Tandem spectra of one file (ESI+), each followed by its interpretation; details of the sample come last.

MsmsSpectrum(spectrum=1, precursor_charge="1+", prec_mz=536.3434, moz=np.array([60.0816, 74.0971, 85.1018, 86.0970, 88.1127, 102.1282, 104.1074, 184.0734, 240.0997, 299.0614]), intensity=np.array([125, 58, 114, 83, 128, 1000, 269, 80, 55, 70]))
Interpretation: Fragments with one fitting formula: 104.1074 C5H14NO+, 102.1282 C6H16N+, 88.1127 C5H14N+, 86.0970 C5H12N+, 85.1018 C6H13+, 74.0971 C4H12N+, 60.0816 C3H10N+. Possible markers: 104.1074 (choline). Formula candidates: C26H50NO10+ (84% of fragment height). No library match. Observed at 12.8 min. Energy setting: 30.

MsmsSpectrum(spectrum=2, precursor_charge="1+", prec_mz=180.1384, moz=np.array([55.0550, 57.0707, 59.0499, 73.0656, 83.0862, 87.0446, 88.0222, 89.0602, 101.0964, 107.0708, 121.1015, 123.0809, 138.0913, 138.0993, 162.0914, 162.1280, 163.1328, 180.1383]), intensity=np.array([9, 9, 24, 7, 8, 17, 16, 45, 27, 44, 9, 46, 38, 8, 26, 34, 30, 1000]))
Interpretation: Neutral losses: H2O to 162.1280, C3H6 to 138.0913. Fragment formulas: 162.1280 C11H16N+, 138.0913 C8H12NO+, 123.0809 C8H11O+, 101.0964 C6H13O+, 59.0499 C3H7O+, 55.0550 C4H7+. Tentative composition C11H18NO+. Observed at 12.8 min. Energy setting: 30.

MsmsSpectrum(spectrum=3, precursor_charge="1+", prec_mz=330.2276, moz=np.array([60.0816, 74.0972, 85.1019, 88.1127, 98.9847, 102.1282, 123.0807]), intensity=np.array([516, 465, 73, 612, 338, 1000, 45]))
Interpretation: Tentative composition C17H32NO5+. Another ion of the same compound would help confirm this. Observed at 12.9 min. Energy setting: 30.

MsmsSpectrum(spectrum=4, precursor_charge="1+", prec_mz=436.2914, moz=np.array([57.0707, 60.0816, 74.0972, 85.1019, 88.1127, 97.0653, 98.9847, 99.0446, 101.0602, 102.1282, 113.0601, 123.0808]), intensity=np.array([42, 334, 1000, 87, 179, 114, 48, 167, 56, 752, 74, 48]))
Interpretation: Fragments with one fitting formula: 113.0601 C6H9O2+, 102.1282 C6H16N+, 101.0602 C5H9O2+, 99.0446 C5H7O2+, 97.0653 C6H9O+, 88.1127 C5H14N+, 85.1019 C6H13+, 74.0972 C4H12N+. Formula: undetermined. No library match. The spectrum may be mixed. Observed at 13.0 min. Energy setting: 30.

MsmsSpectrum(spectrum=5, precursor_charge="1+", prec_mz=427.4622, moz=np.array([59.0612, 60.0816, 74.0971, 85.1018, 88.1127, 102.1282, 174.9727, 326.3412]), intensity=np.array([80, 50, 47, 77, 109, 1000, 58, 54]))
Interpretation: Main product ions: 326.3412 C21H44NO+, 102.1282 C6H16N+, 88.1127 C5H14N+, 85.1018 C6H13+, 60.0816 C3H10N+, 59.0612 C2H7N2+. Tentative composition C27H59N2O+. Observed at 13.0 min. Energy setting: 30.
Chance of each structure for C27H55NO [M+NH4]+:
- 0.12 CCCCCCCCCCCCCCCCCCCCC(=O)NCCCCCC (in silico)
- 0.88 something else

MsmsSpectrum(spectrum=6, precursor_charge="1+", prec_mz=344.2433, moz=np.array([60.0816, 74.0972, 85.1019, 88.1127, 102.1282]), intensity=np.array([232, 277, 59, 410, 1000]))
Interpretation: Peaks explained: 102.1282 C6H16N+, 88.1127 C5H14N+, 74.0972 C4H12N+, 60.0816 C3H10N+. Tentative composition C18H34NO5+. Observed at 13.0 min. Energy setting: 30.

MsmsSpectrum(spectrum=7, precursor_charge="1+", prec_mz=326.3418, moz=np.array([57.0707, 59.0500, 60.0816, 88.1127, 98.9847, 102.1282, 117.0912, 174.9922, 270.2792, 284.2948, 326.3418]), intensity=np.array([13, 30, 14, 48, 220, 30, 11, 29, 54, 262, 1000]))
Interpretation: Neutral losses: C3H6 to 284.2948, C4H8 to 270.2792. Assigned ions: 284.2948 C18H38NO+, 270.2792 C17H36NO+. C21H44NO+; most likely C21H43NO as [M+H]+. No structure assigned. Observed at 13.0 min. Energy setting: 30.

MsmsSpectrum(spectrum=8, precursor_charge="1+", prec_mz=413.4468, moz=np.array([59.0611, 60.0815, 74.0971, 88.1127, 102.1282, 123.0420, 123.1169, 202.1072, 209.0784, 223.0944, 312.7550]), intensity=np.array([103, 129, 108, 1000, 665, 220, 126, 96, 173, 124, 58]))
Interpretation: Formula candidates: C26H57N2O+ (59% of fragment height). The first would be C26H56N2O as [M+H]+. Under C26H57N2O+: fragment formulas: 123.1169 C9H15+, 102.1282 C6H16N+, 88.1127 C5H14N+, 74.0971 C4H12N+, 60.0815 C3H10N+, 59.0611 C2H7N2+. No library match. Observed at 13.0 min. Energy setting: 30.

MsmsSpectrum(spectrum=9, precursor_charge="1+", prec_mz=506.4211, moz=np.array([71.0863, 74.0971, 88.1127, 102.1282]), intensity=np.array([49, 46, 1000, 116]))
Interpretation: Tentative composition C31H56NO4+. This scan alone may not settle the call. Observed at 13.0 min. Energy setting: 30.

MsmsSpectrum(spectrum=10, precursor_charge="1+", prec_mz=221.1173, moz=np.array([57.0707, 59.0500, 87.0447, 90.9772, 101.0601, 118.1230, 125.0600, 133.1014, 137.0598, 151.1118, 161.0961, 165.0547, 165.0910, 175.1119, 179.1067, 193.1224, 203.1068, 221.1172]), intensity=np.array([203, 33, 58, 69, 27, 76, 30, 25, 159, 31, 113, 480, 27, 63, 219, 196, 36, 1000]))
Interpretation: Neutral losses: CO to 193.1224, C2H2O to 179.1067, C4H8 to 165.0547, C2H4O2 to 161.0961. Assigned ions: 179.1067 C11H15O2+, 165.0547 C9H9O3+. C13H17O3+; most likely C13H16O3 as [M+H]+. No structure assigned. Observed at 13.0 min. Energy setting: 30.

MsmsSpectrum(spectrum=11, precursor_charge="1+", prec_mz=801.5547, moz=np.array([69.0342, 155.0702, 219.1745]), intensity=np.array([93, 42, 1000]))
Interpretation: Assigned ions: 219.1745 C15H23O+, 155.0702 C8H11O3+, 69.0342 C4H5O+. [M+NH4]+ of C48H69N3O6; best candidate, uncertain: Irganox 3114, CC(C)(C)c1cc(Cn2c(=O)n(Cc3cc(C(C)(C)C)c(O)c(C(C)(C)C)c3)c(=O)n(Cc3cc(C(C)(C)C)c(O)c(C(C)(C)C)c3)c2=O)cc(C(C)(C)C)c1O. Observed at 13.0 min. Energy setting: 30.
Chance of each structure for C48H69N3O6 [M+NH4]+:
- 0.53 Irganox 3114, CC(C)(C)c1cc(Cn2c(=O)n(Cc3cc(C(C)(C)C)c(O)c(C(C)(C)C)c3)c(=O)n(Cc3cc(C(C)(C)C)c(O)c(C(C)(C)C)c3)c2=O)cc(C(C)(C)C)c1O
- 0.47 something else

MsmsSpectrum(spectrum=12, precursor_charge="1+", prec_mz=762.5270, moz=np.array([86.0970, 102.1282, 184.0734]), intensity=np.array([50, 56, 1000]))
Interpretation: Assigned ions: 184.0734 C5H15NO4P+, 102.1282 C6H16N+, 86.0970 C5H12N+. Likely the lipid PS 34:1 (C40H76NO10P, [M+H]+). Observed at 13.0 min. Energy setting: 30.

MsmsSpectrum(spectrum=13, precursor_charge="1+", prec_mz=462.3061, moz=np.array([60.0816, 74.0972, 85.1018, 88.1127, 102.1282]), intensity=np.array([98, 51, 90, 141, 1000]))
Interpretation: Fragments with one fitting formula: 102.1282 C6H16N+, 88.1127 C5H14N+, 85.1018 C6H13+, 74.0972 C4H12N+. Formula candidates: C23H44NO8+ (84% of fragment height). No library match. Observed at 13.0 min. Energy setting: 30.

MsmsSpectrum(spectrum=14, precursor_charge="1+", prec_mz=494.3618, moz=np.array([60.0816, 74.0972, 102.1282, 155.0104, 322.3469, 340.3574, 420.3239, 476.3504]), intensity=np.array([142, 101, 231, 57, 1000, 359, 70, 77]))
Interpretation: Assigned ions: 340.3574 C22H46NO+, 322.3469 C22H44N+. Likely the lipid LPE O-20:1 (C25H52NO6P, [M+H]+). Observed at 13.0 min. Energy setting: 30.

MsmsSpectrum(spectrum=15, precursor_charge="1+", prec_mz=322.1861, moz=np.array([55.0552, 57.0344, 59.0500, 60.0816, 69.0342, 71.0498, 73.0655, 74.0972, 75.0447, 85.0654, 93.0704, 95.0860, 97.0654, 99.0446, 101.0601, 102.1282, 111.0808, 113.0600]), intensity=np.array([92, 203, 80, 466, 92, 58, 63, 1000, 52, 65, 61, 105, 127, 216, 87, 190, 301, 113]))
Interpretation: Main product ions: 111.0808 C7H11O+, 99.0446 C5H7O2+, 97.0654 C6H9O+, 57.0344 C3H5O+. Tentative composition C14H28NO7+. Observed at 13.0 min. Energy setting: 30.

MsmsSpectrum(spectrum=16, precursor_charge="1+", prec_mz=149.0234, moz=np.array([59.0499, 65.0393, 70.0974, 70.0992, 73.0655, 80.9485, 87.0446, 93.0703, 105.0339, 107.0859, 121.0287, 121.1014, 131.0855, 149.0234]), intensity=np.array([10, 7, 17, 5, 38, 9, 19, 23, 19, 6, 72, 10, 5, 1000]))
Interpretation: Neutral losses: CO to 121.0287, CO2 to 105.0339. Fragment formulas: 121.0287 C7H5O2+, 105.0339 C7H5O+, 65.0393 C5H5+. Tentative composition C8H5O3+. Observed at 13.0 min. Energy setting: 30.

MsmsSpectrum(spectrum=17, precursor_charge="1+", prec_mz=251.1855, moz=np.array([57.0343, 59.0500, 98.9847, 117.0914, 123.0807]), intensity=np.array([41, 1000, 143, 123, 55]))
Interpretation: Fragments: 123.0807 C8H11O+, 117.0914 C6H13O2+, 59.0500 C3H7O+, 57.0343 C3H5O+. [M+H]+ of C12H26O5; a weak lead is Tetrapropylene glycol, CC(O)COC(C)COC(C)COC(C)CO or something close to it. Observed at 13.0 min. Energy setting: 30.
Chance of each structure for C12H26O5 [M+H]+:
- 0.32 Tetrapropylene glycol, CC(O)COC(C)COC(C)COC(C)CO
- 0.07 CC(O)COCC(C)OC(C)COCC(C)O
- 0.06 1-[2-[2-(2-hydroxypropoxy)propoxy]propoxy]propan-2-ol, CC(O)COCC(C)OCC(C)OCC(C)O
- 0.04 3-[3-[3-(3-hydroxypropoxy)propoxy]propoxy]propan-1-ol, OCCCOCCCOCCCOCCCO
- 0.51 something else

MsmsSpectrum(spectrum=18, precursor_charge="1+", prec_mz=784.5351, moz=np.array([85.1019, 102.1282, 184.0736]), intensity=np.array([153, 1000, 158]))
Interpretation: Fragments with one fitting formula: 102.1282 C6H16N+, 85.1019 C6H13+. Formula: undetermined. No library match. Observed at 13.0 min. Energy setting: 30.

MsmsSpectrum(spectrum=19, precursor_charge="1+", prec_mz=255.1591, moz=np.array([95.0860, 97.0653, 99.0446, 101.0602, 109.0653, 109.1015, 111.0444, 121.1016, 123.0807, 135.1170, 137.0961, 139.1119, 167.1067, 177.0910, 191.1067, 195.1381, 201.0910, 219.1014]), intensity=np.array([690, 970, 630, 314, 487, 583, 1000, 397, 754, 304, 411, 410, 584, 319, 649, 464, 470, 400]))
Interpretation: Neutral losses: C2H4O2 to 195.1381, C6H10O4 to 109.1015. C14H23O4+; most likely C14H22O4 as [M+H]+. No structure assigned. Observed at 13.1 min. Energy setting: 30.

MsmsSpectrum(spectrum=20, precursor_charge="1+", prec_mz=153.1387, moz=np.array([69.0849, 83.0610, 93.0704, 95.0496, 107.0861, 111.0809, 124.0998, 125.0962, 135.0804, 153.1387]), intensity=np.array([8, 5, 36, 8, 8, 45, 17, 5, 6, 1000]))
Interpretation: Assigned ions: 107.0861 C8H11+, 93.0704 C7H9+. Tentative composition C9H17N2+. Observed at 13.1 min. Energy setting: 30.

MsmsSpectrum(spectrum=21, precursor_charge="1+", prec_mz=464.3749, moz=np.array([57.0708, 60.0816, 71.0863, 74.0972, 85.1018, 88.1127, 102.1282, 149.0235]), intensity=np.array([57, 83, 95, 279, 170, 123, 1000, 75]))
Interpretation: The ion is C28H50NO4+. This scan alone may not settle the call. The spectrum may be mixed. Observed at 13.1 min. Energy setting: 30.

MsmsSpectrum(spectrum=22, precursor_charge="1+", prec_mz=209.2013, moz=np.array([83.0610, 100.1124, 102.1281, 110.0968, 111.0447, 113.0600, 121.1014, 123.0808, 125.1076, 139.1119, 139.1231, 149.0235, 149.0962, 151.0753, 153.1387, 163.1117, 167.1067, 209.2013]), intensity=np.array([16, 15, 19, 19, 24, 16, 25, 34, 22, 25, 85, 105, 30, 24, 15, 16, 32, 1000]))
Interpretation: Neutral losses: C4H8 to 153.1387. Tentative composition C13H25N2+. This spectrum alone may not be enough to confirm it. Observed at 13.1 min. Energy setting: 30.

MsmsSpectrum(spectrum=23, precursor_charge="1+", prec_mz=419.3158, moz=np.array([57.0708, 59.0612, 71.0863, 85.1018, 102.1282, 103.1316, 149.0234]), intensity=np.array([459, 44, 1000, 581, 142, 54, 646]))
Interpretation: Fragments with one fitting formula: 102.1282 C6H16N+, 85.1018 C6H13+, 71.0863 C5H11+. Formula: undetermined. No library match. Observed at 13.1 min. Energy setting: 30.

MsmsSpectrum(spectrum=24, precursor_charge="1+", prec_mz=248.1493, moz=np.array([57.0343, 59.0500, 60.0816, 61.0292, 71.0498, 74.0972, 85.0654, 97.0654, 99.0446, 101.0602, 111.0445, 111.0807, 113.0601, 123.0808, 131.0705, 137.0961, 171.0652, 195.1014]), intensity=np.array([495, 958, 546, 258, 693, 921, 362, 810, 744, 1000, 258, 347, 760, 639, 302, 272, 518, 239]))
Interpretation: Fragments: 101.0602 C5H9O2+, 59.0500 C3H7O+. Tentative composition C11H22NO5+. Observed at 13.1 min. Energy setting: 30.

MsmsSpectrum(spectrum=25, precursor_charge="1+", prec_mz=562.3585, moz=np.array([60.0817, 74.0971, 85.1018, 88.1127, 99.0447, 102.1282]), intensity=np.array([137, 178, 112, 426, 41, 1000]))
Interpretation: Formula candidates: C28H52NO10+ (74% of fragment height). Under C28H52NO10+: assigned ions: 99.0447 C5H7O2+, 85.1018 C6H13+. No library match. Observed at 13.1 min. Energy setting: 30.

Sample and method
Sample origin: Homo sapiens
Mass spectrometer: Thermo Q Exactive Orbitrap
Material: pancreatic cancer cells
Strain: MiaPaCa-2
Extract: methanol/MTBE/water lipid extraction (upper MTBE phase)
Sample: chromatography: Reversed phase; Cadenza CD-C18 HPLC column (3.0 μm) 2.0 mm i.d. x 150 mm length (Imtakt, CD025)
Title: The effects of cystine limitation stress adaptation (CLSA) to lipidomics changes in pancreatic cancer cells
